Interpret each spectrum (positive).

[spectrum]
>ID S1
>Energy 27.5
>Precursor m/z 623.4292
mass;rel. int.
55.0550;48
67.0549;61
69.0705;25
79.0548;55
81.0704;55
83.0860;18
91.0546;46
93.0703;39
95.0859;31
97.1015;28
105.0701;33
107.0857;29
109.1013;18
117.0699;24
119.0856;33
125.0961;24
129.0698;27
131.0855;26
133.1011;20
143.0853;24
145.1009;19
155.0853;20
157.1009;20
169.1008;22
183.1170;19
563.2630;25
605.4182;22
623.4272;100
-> Neutral losses: H2O to 605.4182. Fragments with one fitting formula: 169.1008 C13H13+, 157.1009 C12H13+, 155.0853 C12H11+, 145.1009 C11H13+, 143.0853 C11H11+, 133.1011 C10H13+, 131.0855 C10H11+, 129.0698 C10H9+, 125.0961 C8H13O+, 119.0856 C9H11+, 117.0699 C9H9+, 109.1013 C8H13+, 107.0857 C8H11+, 105.0701 C8H9+, 97.1015 C7H13+, 95.0859 C7H11+, 93.0703 C7H9+, 91.0546 C7H7+, 83.0860 C6H11+, 81.0704 C6H9+, 79.0548 C6H7+.

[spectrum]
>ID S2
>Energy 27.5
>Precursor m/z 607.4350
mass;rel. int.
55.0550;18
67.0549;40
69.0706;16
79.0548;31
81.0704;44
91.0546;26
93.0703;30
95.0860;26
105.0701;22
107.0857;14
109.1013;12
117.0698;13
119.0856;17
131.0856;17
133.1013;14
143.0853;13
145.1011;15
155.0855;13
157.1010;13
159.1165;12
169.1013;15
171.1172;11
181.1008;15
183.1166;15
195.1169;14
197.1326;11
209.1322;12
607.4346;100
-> Fragments with one fitting formula: 171.1172 C13H15+, 169.1013 C13H13+, 159.1165 C12H15+, 157.1010 C12H13+, 155.0855 C12H11+, 145.1011 C11H13+, 143.0853 C11H11+, 133.1013 C10H13+, 131.0856 C10H11+, 119.0856 C9H11+, 117.0698 C9H9+, 109.1013 C8H13+, 107.0857 C8H11+, 105.0701 C8H9+, 95.0860 C7H11+, 93.0703 C7H9+, 91.0546 C7H7+, 81.0704 C6H9+, 79.0548 C6H7+.

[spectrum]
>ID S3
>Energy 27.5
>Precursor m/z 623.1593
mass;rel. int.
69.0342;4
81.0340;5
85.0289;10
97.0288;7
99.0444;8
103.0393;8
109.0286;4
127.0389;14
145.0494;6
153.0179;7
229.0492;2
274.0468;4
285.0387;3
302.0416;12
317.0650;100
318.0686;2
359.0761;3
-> [M+H]+ of C28H30O16; a weak lead is COc1cc(-c2oc3cc(O)cc(O)c3c(=O)c2OC2OC(COC(=O)CC(C)(O)CC(=O)O)C(O)C(O)C2O)ccc1O or something close to it.
Candidates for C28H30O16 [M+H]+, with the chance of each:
  COc1cc(-c2oc3cc(O)cc(O)c3c(=O)c2OC2OC(COC(=O)CC(C)(O)CC(=O)O)C(O)C(O)C2O)ccc1O (19%)
  none of these (81%)
Annotated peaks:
  317.0650 = C16H13O7+
  302.0416 = C15H10O7+•
  153.0179 = C7H5O4+
  145.0494 = C6H9O4+
  127.0389 = C6H7O3+
  109.0286 = C6H5O2+
  103.0393 = C4H7O3+
  99.0444 = C5H7O2+
  97.0288 = C5H5O2+
  85.0289 = C4H5O2+
  81.0340 = C5H5O+
  69.0342 = C4H5O+

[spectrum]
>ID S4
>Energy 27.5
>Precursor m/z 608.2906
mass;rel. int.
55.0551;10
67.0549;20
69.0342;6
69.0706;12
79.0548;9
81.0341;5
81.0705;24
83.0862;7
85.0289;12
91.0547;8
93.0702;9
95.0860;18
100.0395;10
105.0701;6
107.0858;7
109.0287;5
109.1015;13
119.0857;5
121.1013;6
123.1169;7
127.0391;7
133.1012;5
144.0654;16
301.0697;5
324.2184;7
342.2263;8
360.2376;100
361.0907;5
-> Tentative formulas, best first: C27H46NO14+ 0.73. Under C27H46NO14+: assigned ions: 360.2376 C18H34NO6+, 342.2263 C18H32NO5+, 301.0697 C16H13O6+, 133.1012 C10H13+, 127.0391 C6H7O3+, 123.1169 C9H15+, 121.1013 C9H13+, 119.0857 C9H11+, 109.1015 C8H13+, 109.0287 C6H5O2+, 107.0858 C8H11+, 105.0701 C8H9+, 95.0860 C7H11+, 93.0702 C7H9+, 91.0547 C7H7+, 85.0289 C4H5O2+, 83.0862 C6H11+, 81.0705 C6H9+, 81.0341 C5H5O+, 79.0548 C6H7+, 69.0706 C5H9+, 69.0342 C4H5O+, 67.0549 C5H7+, 55.0551 C4H7+.

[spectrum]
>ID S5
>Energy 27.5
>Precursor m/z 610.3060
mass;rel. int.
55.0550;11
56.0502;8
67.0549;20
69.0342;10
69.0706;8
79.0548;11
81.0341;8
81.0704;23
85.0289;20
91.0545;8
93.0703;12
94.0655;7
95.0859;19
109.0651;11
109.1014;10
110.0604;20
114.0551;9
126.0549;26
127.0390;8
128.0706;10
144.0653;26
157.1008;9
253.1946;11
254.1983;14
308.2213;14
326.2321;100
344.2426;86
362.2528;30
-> Ion C27H48NO14+, likely [M+H]+ of C27H47NO14; structure open.
Annotated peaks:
  362.2528 = C18H36NO6+
  344.2426 = C18H34NO5+
  326.2321 = C18H32NO4+
  308.2213 = C18H30NO3+
  253.1946 = C19H25+
  157.1008 = C12H13+
  144.0653 = C6H10NO3+
  128.0706 = C6H10NO2+
  127.0390 = C6H7O3+
  126.0549 = C6H8NO2+
  114.0551 = C5H8NO2+
  110.0604 = C6H8NO+
  109.1014 = C8H13+
  109.0651 = C7H9O+
  95.0859 = C7H11+
  94.0655 = C6H8N+
  93.0703 = C7H9+
  91.0545 = C7H7+
  85.0289 = C4H5O2+
  81.0704 = C6H9+
  81.0341 = C5H5O+
  79.0548 = C6H7+
  69.0706 = C5H9+
  69.0342 = C4H5O+
  67.0549 = C5H7+
  56.0502 = C3H6N+
  55.0550 = C4H7+

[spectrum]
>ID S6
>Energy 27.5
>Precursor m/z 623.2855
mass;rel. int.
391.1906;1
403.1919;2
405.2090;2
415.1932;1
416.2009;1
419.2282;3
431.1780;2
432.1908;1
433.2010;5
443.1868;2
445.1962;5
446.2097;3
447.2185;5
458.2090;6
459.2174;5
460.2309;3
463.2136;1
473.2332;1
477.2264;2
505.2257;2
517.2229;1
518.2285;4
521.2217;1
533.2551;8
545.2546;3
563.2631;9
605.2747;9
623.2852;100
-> Ion formula probably C36H39N4O6+.
Annotated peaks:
  623.2852 = C36H39N4O6+ (precursor)
  605.2747 = C36H37N4O5+ loss of H2O
  563.2631 = C34H35N4O4+ loss of C2H4O2
  545.2546 = C34H33N4O3+ loss of C2H6O3
  533.2551 = C33H33N4O3+ loss of C3H6O3
  518.2285 = C29H32N3O6+ loss of C7H7N
  517.2229 = C32H29N4O3+ loss of C4H10O3
  505.2257 = C33H31NO4+•
  463.2136 = C29H27N4O2+ loss of C7H12O4
  460.2309 = C23H32N4O6+•
  447.2185 = C29H27N4O+ loss of C7H12O5
  432.1908 = C25H26N3O4+ loss of C11H13NO2
  431.1780 = C34H23+ loss of C2H16N4O6
  419.2282 = C21H31N4O5+
  416.2009 = C30H26NO+
  405.2090 = C29H27NO+•
  403.1919 = C27H23N4+

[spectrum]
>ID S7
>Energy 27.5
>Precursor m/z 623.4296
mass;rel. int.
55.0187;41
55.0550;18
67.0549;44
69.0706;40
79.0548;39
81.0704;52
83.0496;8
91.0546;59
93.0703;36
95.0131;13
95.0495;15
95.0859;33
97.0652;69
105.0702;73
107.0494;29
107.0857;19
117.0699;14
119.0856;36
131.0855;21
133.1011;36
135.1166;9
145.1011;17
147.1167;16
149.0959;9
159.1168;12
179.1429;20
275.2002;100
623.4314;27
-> Fragments with one fitting formula: 159.1168 C12H15+, 149.0959 C10H13O+, 147.1167 C11H15+, 145.1011 C11H13+, 135.1166 C10H15+, 133.1011 C10H13+, 131.0855 C10H11+, 119.0856 C9H11+, 117.0699 C9H9+, 107.0857 C8H11+, 107.0494 C7H7O+, 105.0702 C8H9+, 97.0652 C6H9O+, 95.0859 C7H11+, 95.0495 C6H7O+, 95.0131 C5H3O2+, 93.0703 C7H9+, 91.0546 C7H7+, 83.0496 C5H7O+, 81.0704 C6H9+, 79.0548 C6H7+. Tentative formulas, best first: C39H59O6+ 0.45.

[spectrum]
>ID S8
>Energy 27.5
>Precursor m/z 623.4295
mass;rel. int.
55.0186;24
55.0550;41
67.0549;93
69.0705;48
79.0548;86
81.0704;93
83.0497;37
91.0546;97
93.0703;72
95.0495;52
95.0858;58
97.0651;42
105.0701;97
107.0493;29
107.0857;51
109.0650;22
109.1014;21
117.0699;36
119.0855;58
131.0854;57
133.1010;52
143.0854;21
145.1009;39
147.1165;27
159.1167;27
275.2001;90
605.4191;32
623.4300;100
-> Neutral losses: H2O to 605.4191. Tentative formulas, best first: C39H59O6+ 0.82. Top candidate: [M+H]+ of C39H58O6. Under C39H59O6+: assigned ions: 605.4191 C39H57O5+, 275.2001 C18H27O2+, 159.1167 C12H15+, 147.1165 C11H15+, 145.1009 C11H13+, 143.0854 C11H11+, 133.1010 C10H13+, 131.0854 C10H11+, 119.0855 C9H11+, 117.0699 C9H9+, 109.1014 C8H13+, 109.0650 C7H9O+, 107.0857 C8H11+, 107.0493 C7H7O+, 105.0701 C8H9+, 97.0651 C6H9O+, 95.0858 C7H11+, 95.0495 C6H7O+, 93.0703 C7H9+, 91.0546 C7H7+, 83.0497 C5H7O+, 81.0704 C6H9+, 79.0548 C6H7+, 69.0705 C5H9+, 67.0549 C5H7+, 55.0550 C4H7+, 55.0186 C3H3O+.

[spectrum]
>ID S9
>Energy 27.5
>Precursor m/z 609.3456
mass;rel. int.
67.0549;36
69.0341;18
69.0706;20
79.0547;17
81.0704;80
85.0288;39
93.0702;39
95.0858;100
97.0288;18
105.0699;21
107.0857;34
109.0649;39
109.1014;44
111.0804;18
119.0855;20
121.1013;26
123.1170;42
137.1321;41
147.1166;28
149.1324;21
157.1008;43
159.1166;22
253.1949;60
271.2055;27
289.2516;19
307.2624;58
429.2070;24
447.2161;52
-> Ion C29H53O13+, likely [M+H]+ of C29H52O13; structure open.
Annotated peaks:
  307.2624 = C20H35O2+
  289.2516 = C20H33O+
  271.2055 = C19H27O+
  253.1949 = C19H25+
  159.1166 = C12H15+
  157.1008 = C12H13+
  149.1324 = C11H17+
  147.1166 = C11H15+
  137.1321 = C10H17+
  123.1170 = C9H15+
  121.1013 = C9H13+
  119.0855 = C9H11+
  111.0804 = C7H11O+
  109.1014 = C8H13+
  109.0649 = C7H9O+
  107.0857 = C8H11+
  105.0699 = C8H9+
  97.0288 = C5H5O2+
  95.0858 = C7H11+
  93.0702 = C7H9+
  85.0288 = C4H5O2+
  81.0704 = C6H9+
  79.0547 = C6H7+
  69.0706 = C5H9+
  69.0341 = C4H5O+
  67.0549 = C5H7+

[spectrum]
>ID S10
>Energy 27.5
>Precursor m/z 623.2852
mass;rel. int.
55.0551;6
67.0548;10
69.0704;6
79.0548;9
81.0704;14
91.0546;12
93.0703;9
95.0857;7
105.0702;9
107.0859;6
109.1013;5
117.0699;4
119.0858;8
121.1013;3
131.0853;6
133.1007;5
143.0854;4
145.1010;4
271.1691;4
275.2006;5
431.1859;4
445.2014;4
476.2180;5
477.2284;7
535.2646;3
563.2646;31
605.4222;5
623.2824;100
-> Neutral losses: C2H4O2 to 563.2646, C6H10O4 to 477.2284. Fragments with one fitting formula: 145.1010 C11H13+, 143.0854 C11H11+, 133.1007 C10H13+, 131.0853 C10H11+, 121.1013 C9H13+, 119.0858 C9H11+, 117.0699 C9H9+, 109.1013 C8H13+, 107.0859 C8H11+, 105.0702 C8H9+, 95.0857 C7H11+, 93.0703 C7H9+, 91.0546 C7H7+, 81.0704 C6H9+, 79.0548 C6H7+, 69.0704 C5H9+, 67.0548 C5H7+. Tentative formulas, best first: C35H43O10+ 0.37.

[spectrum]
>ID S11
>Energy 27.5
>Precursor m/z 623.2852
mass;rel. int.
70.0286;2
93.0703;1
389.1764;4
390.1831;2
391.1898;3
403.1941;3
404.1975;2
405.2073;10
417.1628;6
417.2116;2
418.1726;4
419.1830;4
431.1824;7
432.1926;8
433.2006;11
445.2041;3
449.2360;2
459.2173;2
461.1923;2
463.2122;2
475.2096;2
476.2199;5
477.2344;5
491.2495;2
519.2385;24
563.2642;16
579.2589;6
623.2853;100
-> Ion formula probably C36H39N4O6+.
Annotated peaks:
  623.2853 = C36H39N4O6+ (precursor)
  579.2589 = C34H35N4O5+ loss of C2H4O
  563.2642 = C34H35N4O4+ loss of C2H4O2
  519.2385 = C32H31N4O3+ loss of C4H8O3
  445.2041 = C31H27NO2+•
  432.1926 = C25H26N3O4+ loss of C11H13NO2
  431.1824 = C25H25N3O4+•
  419.1830 = C24H25N3O4+•
  418.1726 = C33H22+•
  417.2116 = C21H29N4O5+
  417.1628 = C33H21+
  404.1975 = C24H26N3O3+
  403.1941 = C29H25NO+•
  389.1764 = C26H21N4+
  93.0703 = C7H9+
  70.0286 = C3H4NO+

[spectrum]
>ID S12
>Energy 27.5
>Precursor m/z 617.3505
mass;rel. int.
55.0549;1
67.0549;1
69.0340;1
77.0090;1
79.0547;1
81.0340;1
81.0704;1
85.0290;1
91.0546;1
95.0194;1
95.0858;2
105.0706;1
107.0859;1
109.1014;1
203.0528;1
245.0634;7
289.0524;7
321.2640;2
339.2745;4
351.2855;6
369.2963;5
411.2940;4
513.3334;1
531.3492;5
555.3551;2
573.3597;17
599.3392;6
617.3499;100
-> Neutral losses: H2O to 599.3392, CO2 to 573.3597, C3H2O3 to 531.3492. Fragments with one fitting formula: 109.1014 C8H13+, 107.0859 C8H11+, 95.0858 C7H11+, 91.0546 C7H7+, 85.0290 C4H5O2+, 81.0704 C6H9+, 81.0340 C5H5O+, 79.0547 C6H7+, 69.0340 C4H5O+, 67.0549 C5H7+.

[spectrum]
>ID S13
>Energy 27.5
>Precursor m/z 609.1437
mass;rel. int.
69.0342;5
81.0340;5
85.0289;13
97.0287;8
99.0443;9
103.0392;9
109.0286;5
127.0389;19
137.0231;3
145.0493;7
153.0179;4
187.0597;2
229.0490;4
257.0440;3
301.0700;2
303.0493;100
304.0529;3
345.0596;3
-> [M+H]+ of C27H28O16; a weak lead is CC(O)(CC(=O)O)CC(=O)OCC1OC(Oc2c(-c3ccc(O)c(O)c3)oc3cc(O)cc(O)c3c2=O)C(O)C(O)C1O or something close to it.
Candidates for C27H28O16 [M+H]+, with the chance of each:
  CC(O)(CC(=O)O)CC(=O)OCC1OC(Oc2c(-c3ccc(O)c(O)c3)oc3cc(O)cc(O)c3c2=O)C(O)C(O)C1O (34%)
  none of these (66%)
Annotated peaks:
  303.0493 = C15H11O7+
  229.0490 = C13H9O4+
  145.0493 = C6H9O4+
  127.0389 = C6H7O3+
  109.0286 = C6H5O2+
  103.0392 = C4H7O3+
  99.0443 = C5H7O2+
  97.0287 = C5H5O2+
  85.0289 = C4H5O2+
  81.0340 = C5H5O+
  69.0342 = C4H5O+

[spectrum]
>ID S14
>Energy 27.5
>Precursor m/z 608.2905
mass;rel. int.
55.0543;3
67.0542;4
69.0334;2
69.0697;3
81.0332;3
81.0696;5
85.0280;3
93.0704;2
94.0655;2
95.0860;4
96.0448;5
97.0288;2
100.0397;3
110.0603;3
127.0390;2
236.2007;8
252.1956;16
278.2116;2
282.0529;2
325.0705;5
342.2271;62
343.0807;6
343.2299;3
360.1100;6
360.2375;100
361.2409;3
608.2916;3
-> Fragments with one fitting formula: 96.0448 C5H6NO+, 81.0696 C6H9+.

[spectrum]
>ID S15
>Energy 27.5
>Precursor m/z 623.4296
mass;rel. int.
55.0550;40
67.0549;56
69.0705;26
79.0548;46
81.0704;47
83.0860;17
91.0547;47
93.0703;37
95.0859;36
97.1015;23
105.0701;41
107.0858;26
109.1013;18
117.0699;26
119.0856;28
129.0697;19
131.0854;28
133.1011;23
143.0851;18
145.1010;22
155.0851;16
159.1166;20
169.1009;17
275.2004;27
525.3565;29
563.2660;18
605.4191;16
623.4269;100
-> Neutral losses: H2O to 605.4191. Fragments with one fitting formula: 169.1009 C13H13+, 159.1166 C12H15+, 155.0851 C12H11+, 145.1010 C11H13+, 143.0851 C11H11+, 133.1011 C10H13+, 131.0854 C10H11+, 129.0697 C10H9+, 119.0856 C9H11+, 117.0699 C9H9+, 109.1013 C8H13+, 107.0858 C8H11+, 105.0701 C8H9+, 97.1015 C7H13+, 95.0859 C7H11+, 93.0703 C7H9+, 91.0547 C7H7+, 83.0860 C6H11+, 81.0704 C6H9+, 79.0548 C6H7+, 69.0705 C5H9+.

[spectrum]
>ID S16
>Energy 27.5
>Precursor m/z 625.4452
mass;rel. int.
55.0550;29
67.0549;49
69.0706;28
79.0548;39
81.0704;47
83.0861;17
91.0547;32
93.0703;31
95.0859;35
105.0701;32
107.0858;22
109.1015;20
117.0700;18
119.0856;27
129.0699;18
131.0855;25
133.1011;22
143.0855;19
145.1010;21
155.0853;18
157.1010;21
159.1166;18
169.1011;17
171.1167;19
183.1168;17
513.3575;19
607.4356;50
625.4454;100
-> Ion formula probably C39H61O6+.
Annotated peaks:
  625.4454 = C39H61O6+ (precursor)
  607.4356 = C39H59O5+ loss of H2O
  513.3575 = C32H49O5+ loss of C7H12O
  183.1168 = C14H15+
  171.1167 = C13H15+
  169.1011 = C13H13+
  159.1166 = C12H15+
  157.1010 = C12H13+
  155.0853 = C12H11+
  145.1010 = C11H13+
  143.0855 = C11H11+
  133.1011 = C10H13+
  131.0855 = C10H11+
  129.0699 = C10H9+
  119.0856 = C9H11+
  117.0700 = C9H9+
  109.1015 = C8H13+
  107.0858 = C8H11+
  105.0701 = C8H9+
  95.0859 = C7H11+
  93.0703 = C7H9+
  91.0547 = C7H7+
  83.0861 = C6H11+
  81.0704 = C6H9+
  79.0548 = C6H7+
  69.0706 = C5H9+
  67.0549 = C5H7+
  55.0550 = C4H7+

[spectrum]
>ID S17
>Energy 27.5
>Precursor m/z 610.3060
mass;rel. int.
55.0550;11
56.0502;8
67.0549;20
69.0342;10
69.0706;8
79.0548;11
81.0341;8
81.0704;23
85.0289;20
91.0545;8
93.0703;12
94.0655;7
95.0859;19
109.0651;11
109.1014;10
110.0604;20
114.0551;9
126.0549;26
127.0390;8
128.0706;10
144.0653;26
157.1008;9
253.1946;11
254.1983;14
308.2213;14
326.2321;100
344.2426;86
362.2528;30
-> Ion C27H48NO14+, likely [M+H]+ of C27H47NO14; structure open.
Annotated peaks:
  362.2528 = C18H36NO6+
  344.2426 = C18H34NO5+
  326.2321 = C18H32NO4+
  308.2213 = C18H30NO3+
  253.1946 = C19H25+
  157.1008 = C12H13+
  144.0653 = C6H10NO3+
  128.0706 = C6H10NO2+
  127.0390 = C6H7O3+
  126.0549 = C6H8NO2+
  114.0551 = C5H8NO2+
  110.0604 = C6H8NO+
  109.1014 = C8H13+
  109.0651 = C7H9O+
  95.0859 = C7H11+
  94.0655 = C6H8N+
  93.0703 = C7H9+
  91.0545 = C7H7+
  85.0289 = C4H5O2+
  81.0704 = C6H9+
  81.0341 = C5H5O+
  79.0548 = C6H7+
  69.0706 = C5H9+
  69.0342 = C4H5O+
  67.0549 = C5H7+
  56.0502 = C3H6N+
  55.0550 = C4H7+

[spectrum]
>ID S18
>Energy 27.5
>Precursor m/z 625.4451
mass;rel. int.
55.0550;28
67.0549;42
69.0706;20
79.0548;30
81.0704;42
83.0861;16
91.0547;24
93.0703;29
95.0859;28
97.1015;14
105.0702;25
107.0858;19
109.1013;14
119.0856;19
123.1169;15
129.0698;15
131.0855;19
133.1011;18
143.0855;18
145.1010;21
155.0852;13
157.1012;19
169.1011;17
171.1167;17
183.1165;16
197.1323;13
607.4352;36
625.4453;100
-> Ion formula probably C39H61O6+.
Annotated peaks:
  625.4453 = C39H61O6+ (precursor)
  607.4352 = C39H59O5+ loss of H2O
  197.1323 = C15H17+
  183.1165 = C14H15+
  171.1167 = C13H15+
  169.1011 = C13H13+
  157.1012 = C12H13+
  155.0852 = C12H11+
  145.1010 = C11H13+
  143.0855 = C11H11+
  133.1011 = C10H13+
  131.0855 = C10H11+
  129.0698 = C10H9+
  123.1169 = C9H15+
  119.0856 = C9H11+
  109.1013 = C8H13+
  107.0858 = C8H11+
  105.0702 = C8H9+
  97.1015 = C7H13+
  95.0859 = C7H11+
  93.0703 = C7H9+
  91.0547 = C7H7+
  83.0861 = C6H11+
  81.0704 = C6H9+
  79.0548 = C6H7+
  69.0706 = C5H9+
  67.0549 = C5H7+
  55.0550 = C4H7+

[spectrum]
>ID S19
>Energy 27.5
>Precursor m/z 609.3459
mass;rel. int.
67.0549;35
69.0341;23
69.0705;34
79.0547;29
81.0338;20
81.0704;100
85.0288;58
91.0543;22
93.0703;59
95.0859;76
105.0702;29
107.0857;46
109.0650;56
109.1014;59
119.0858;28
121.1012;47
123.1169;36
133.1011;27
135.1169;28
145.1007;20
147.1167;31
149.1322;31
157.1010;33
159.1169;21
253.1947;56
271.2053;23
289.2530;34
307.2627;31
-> Ion C29H53O13+, likely [M+H]+ of C29H52O13; structure open.
Annotated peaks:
  307.2627 = C20H35O2+
  289.2530 = C20H33O+
  271.2053 = C19H27O+
  253.1947 = C19H25+
  159.1169 = C12H15+
  157.1010 = C12H13+
  149.1322 = C11H17+
  147.1167 = C11H15+
  145.1007 = C11H13+
  135.1169 = C10H15+
  133.1011 = C10H13+
  123.1169 = C9H15+
  121.1012 = C9H13+
  119.0858 = C9H11+
  109.1014 = C8H13+
  109.0650 = C7H9O+
  107.0857 = C8H11+
  105.0702 = C8H9+
  95.0859 = C7H11+
  93.0703 = C7H9+
  91.0543 = C7H7+
  85.0288 = C4H5O2+
  81.0704 = C6H9+
  81.0338 = C5H5O+
  79.0547 = C6H7+
  69.0705 = C5H9+
  69.0341 = C4H5O+
  67.0549 = C5H7+

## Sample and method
Study organism: Dioscorea bulbifera
Acquired on: Q Exactive
Title: Reference metabolome of Dioscorea bulbifera, several tissues, redundant spectra removed
